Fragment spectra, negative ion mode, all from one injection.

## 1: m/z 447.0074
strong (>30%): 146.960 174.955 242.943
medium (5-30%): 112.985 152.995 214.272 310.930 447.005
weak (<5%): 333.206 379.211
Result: Likely inorganic or metal-containing ion. The spectrum may be mixed. Observed at 7.1 min. Collision energy 40.

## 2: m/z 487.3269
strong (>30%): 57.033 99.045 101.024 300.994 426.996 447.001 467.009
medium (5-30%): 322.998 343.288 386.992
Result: No confident formula. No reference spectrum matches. The spectrum may be mixed. Observed at 7.1 min. Collision energy 40.

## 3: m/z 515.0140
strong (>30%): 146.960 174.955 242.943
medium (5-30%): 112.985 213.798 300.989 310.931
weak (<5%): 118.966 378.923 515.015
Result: Likely inorganic or metal-containing ion. The spectrum may be mixed. Observed at 7.1 min. Collision energy 40.

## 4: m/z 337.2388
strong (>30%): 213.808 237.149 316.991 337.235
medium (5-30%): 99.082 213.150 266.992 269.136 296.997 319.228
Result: Ion C20H33O4-, likely [M-H]- of C20H34O4; structure open. Much of the strong signal is not assigned to this ion. The spectrum may be mixed. Observed at 7.1 min. Collision energy 40.

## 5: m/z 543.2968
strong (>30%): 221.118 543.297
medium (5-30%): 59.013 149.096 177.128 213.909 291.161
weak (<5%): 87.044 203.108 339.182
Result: No confident formula. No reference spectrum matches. Observed at 7.0 min. Collision energy 40.

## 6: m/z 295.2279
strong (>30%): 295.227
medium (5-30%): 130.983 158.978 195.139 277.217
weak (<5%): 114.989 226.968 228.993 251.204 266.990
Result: Best ion formula, uncertain: C18H31O3-. Observed at 7.2 min. Collision energy 40.

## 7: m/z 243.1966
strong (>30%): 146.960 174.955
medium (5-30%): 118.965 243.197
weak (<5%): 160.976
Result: Likely inorganic or metal-containing ion. The spectrum may be mixed. Observed at 7.1 min. Collision energy 40.

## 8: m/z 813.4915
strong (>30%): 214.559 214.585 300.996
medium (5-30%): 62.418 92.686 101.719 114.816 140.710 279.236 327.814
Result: Best ion formula, uncertain: C43H74O12P-. Much of the strong signal is not assigned to this ion. Observed at 7.1 min. Collision energy 40.

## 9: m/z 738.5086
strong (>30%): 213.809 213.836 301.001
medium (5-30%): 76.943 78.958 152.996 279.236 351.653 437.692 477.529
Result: Best ion formula, uncertain: C41H73NO8P-. Much of the strong signal is not assigned to this ion. Observed at 7.1 min. Collision energy 40.

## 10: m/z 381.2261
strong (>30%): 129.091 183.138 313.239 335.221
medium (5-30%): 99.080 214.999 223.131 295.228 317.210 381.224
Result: Composition C19H34NaO6-; not identified further. This ion alone may not settle the call. Observed at 7.2 min. Collision energy 40.

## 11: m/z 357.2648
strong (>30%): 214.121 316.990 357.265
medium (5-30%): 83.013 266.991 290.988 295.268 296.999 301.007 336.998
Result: No confident formula. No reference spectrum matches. The spectrum may be mixed. Observed at 7.1 min. Collision energy 40.

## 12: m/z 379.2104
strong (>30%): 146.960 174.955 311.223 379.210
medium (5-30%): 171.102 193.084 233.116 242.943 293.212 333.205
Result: No confident formula. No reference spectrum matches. Observed at 7.2 min. Collision energy 40.

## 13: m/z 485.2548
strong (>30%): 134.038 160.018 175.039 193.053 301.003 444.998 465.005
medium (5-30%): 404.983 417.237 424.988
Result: Best ion formula, uncertain: C28H37O7-. A better scan would help confirm this. Much of the strong signal is not assigned to this ion. The spectrum may be mixed. Observed at 7.1 min. Collision energy 40.

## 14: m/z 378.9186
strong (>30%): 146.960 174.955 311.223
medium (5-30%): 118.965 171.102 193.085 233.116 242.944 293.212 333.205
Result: Likely inorganic or metal-containing ion. A better scan would help confirm this. The spectrum may be mixed. Observed at 7.2 min. Collision energy 40.

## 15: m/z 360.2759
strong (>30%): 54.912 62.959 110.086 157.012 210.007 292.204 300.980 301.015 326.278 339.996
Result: Best ion formula, uncertain: C19H38NO5-. A better scan would help confirm this. Much of the strong signal is not assigned to this ion. The spectrum may be mixed. Observed at 7.3 min. Collision energy 40.

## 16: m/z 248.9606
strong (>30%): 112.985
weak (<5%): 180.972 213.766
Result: Likely salt cluster ion: C4O4F6Na-. Observed at 7.2 min. Collision energy 40.

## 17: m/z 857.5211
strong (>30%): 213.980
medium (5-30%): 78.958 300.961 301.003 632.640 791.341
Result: Composition C45H78O13P-; not identified further. A better scan would help confirm this. Much of the strong signal is not assigned to this ion. Observed at 7.0 min. Collision energy 40.

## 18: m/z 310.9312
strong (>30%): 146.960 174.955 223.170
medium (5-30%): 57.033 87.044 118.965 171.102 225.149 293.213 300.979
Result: Likely inorganic or metal-containing ion. A better scan would help confirm this. The spectrum may be mixed. Observed at 7.1 min. Collision energy 40.

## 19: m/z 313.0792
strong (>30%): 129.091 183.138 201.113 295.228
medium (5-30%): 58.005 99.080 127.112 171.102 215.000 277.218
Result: No confident formula. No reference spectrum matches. The spectrum may be mixed. Observed at 7.3 min. Collision energy 40.

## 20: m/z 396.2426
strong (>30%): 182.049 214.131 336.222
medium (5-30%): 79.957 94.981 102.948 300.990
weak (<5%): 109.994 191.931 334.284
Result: Best ion formula, uncertain: C18H38NO6S-. This ion alone may not settle the call. The spectrum may be mixed. Observed at 7.1 min. Collision energy 40.

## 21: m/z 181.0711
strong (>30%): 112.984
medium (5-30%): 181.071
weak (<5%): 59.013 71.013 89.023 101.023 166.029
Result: Best ion formula, uncertain: C6H13O6-. A better scan would help confirm this. Much of the strong signal is not assigned to this ion. The spectrum may be mixed. Observed at 7.2 min. Collision energy 40.

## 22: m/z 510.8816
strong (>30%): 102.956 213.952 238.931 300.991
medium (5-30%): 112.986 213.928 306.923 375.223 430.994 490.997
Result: Likely inorganic or metal-containing ion. A better scan would help confirm this. The spectrum may be mixed. Observed at 7.1 min. Collision energy 40.

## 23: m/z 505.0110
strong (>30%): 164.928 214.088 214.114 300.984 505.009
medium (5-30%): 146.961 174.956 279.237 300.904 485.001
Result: Likely inorganic or metal-containing ion. A better scan would help confirm this. The spectrum may be mixed. Observed at 7.2 min. Collision energy 40.

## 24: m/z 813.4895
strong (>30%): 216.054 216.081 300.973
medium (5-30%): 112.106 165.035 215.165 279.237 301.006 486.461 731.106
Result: Best ion formula, uncertain: C43H74O12P-. This ion alone may not settle the call. Observed at 7.2 min. Collision energy 40.

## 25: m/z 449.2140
strong (>30%): 112.984 [C2F3O2-] 129.091 [C7H13O2-] 152.995 313.238 335.221 [C20H31O4-] 381.225
medium (5-30%): 78.958 183.138 [C11H19O2-] 300.989 429.003
Result: Best ion formula, uncertain: C22H32F3O6-. This ion alone may not settle the call. Observed at 7.2 min. Collision energy 40.

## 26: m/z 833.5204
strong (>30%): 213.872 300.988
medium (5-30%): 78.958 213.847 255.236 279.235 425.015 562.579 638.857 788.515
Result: Composition C43H78O13P-; not identified further. A better scan would help confirm this. Much of the strong signal is not assigned to this ion. Observed at 7.0 min. Collision energy 40.

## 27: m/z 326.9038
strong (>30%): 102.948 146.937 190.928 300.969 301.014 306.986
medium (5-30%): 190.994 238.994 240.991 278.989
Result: Likely inorganic or metal-containing ion. The spectrum may be mixed. Observed at 7.3 min. Collision energy 40.

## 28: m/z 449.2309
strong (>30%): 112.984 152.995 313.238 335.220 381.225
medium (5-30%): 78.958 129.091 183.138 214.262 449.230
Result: Best ion formula, uncertain: C21H38O8P-. The spectrum may be mixed. Observed at 7.2 min. Collision energy 40.

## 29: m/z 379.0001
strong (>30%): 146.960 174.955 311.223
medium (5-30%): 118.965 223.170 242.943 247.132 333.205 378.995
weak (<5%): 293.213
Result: Likely inorganic or metal-containing ion. The spectrum may be mixed. Observed at 7.1 min. Collision energy 40.

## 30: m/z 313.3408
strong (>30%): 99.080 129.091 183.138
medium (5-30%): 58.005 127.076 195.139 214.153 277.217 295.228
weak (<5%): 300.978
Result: No confident formula. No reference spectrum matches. The spectrum may be mixed. Observed at 7.2 min. Collision energy 40.

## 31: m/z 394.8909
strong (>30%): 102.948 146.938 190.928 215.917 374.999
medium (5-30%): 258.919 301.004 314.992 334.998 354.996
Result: Likely inorganic or metal-containing ion. A better scan would help confirm this. The spectrum may be mixed. Observed at 7.1 min. Collision energy 40.

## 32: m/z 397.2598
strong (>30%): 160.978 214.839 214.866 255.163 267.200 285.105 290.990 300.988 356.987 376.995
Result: Best ion formula, uncertain: C22H37O6-. This ion alone may not settle the call. Much of the strong signal is not assigned to this ion. The spectrum may be mixed. Observed at 7.3 min. Collision energy 40.

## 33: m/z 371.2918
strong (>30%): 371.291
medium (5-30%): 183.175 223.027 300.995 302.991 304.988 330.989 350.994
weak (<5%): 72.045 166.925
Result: No confident formula. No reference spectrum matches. Observed at 7.1 min. Collision energy 40.

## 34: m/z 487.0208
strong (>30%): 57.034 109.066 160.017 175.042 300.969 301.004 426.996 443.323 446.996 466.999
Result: Mass differences fit C2H4O2 to 426.996. No confident formula. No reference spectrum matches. The spectrum may be mixed. Observed at 7.3 min. Collision energy 40.

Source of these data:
Species: Triticum aestivum
Mass spectrometer: Thermo Q Exactive HF-X Orbitrap
Strain: Zhoumai 22
Method: negative polarity, C18
Extract: 80% methanol
Material: grain
Run details: cultivar: ZM22; sample source: wheat grains
Data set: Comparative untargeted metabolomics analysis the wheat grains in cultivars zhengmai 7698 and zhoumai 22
